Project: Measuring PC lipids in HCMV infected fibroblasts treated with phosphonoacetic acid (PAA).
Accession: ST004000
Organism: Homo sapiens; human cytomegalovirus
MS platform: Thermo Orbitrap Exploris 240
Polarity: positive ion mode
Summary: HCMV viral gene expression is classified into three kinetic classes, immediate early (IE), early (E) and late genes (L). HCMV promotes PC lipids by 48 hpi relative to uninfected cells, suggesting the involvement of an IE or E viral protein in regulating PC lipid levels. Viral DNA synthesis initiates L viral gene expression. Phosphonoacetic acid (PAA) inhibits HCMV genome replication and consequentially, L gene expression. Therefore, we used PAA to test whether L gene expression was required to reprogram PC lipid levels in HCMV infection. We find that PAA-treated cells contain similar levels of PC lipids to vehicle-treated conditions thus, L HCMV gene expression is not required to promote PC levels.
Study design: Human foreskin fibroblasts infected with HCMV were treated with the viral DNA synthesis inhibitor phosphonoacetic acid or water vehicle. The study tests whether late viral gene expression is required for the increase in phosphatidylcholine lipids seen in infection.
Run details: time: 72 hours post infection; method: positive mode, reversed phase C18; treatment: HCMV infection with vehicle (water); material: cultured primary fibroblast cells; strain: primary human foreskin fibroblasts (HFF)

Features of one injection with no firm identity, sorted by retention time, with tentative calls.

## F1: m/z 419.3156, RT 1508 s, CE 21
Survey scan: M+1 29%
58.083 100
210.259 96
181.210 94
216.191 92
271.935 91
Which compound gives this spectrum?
Ion formula probably C26H43O4+. Much of the strong signal is not assigned to this ion.

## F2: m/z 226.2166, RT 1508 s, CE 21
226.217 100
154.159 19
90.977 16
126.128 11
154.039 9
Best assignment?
Ion C14H28NO+, likely [M+H]+ of C14H27NO; structure open. Estimated probability 0.82. The spectrum may be mixed.
Fragment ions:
  126.128 C8H16N+
  154.159 C10H20N+ (C4H8O lost)
  226.217 C14H28NO+ (precursor)

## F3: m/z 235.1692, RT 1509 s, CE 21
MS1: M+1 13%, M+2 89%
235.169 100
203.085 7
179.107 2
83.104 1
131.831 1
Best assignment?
Ion formula probably C15H23O2+.

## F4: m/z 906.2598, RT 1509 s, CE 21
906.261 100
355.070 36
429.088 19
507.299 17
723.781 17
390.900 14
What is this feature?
Likely siloxane background ion. This scan alone may not settle the call. Estimated probability 0.93.

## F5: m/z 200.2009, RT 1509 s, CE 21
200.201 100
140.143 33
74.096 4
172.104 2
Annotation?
Ion C12H26NO+, likely [M+H]+ of C12H25NO; structure open. Estimated probability 0.76.
Fragment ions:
  74.096 C4H12N+
  140.143 C9H18N+ (C3H8O lost)
  200.201 C12H26NO+ (precursor)

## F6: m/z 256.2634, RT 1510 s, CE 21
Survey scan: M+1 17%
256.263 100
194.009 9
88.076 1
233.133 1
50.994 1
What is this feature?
Ion formula probably C16H34NO+.

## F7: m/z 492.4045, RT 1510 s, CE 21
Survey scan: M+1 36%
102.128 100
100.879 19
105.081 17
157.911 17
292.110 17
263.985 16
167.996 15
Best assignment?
Ion formula probably C30H54NO4+. This scan alone may not settle the call. Much of the strong signal is not assigned to this ion.

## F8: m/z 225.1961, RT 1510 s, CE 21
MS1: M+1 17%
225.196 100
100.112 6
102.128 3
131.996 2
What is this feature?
Ion C13H25N2O+, likely [M+H]+ of C13H24N2O; structure open. Estimated probability 0.71.
Fragment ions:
  100.112 C6H14N+
  102.128 C6H16N+
  225.196 C13H25N2O+ (precursor)
Possible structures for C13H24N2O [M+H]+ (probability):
  Dicyclohexylurea, O=C(NC1CCCCC1)NC1CCCCC1, p=0.36
  something else, p=0.64

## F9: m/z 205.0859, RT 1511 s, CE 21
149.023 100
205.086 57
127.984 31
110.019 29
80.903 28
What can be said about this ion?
Ion formula probably C12H13O3+. Estimated probability 0.66.
Fragment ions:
  149.023 C8H5O3+ (C4H8 lost)
  205.086 C12H13O3+ (precursor)

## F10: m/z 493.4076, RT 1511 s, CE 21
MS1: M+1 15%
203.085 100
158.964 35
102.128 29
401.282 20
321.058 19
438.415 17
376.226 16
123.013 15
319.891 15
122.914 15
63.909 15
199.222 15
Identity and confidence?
Ion formula probably C30H54NO4+. The selected precursor is its M+1 isotope peak.

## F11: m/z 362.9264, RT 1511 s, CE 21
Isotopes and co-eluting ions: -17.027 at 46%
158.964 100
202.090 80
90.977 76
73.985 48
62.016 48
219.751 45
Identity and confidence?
Likely inorganic or metal-containing ion. Estimated probability 0.65.

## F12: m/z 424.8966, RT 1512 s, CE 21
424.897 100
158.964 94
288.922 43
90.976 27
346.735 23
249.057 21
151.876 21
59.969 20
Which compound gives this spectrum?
Likely inorganic or metal-containing ion. Estimated probability 0.80.

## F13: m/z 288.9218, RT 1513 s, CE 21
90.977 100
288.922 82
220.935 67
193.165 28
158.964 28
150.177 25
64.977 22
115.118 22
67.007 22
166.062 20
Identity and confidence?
Likely inorganic or metal-containing ion. This scan alone may not settle the call. Estimated probability 0.78.

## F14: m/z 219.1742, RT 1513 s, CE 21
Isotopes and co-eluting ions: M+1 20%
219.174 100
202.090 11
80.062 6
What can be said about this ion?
Ion formula probably C15H23O+. This scan alone may not settle the call.

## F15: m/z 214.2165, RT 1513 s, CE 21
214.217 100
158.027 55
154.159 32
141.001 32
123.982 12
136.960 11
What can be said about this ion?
Ion formula probably C13H28NO+. The spectrum may be mixed.

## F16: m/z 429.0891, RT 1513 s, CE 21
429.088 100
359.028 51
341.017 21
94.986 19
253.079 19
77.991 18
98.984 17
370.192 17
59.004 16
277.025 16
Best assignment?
Likely siloxane background ion. This scan alone may not settle the call. Estimated probability 0.93. The spectrum may be mixed.
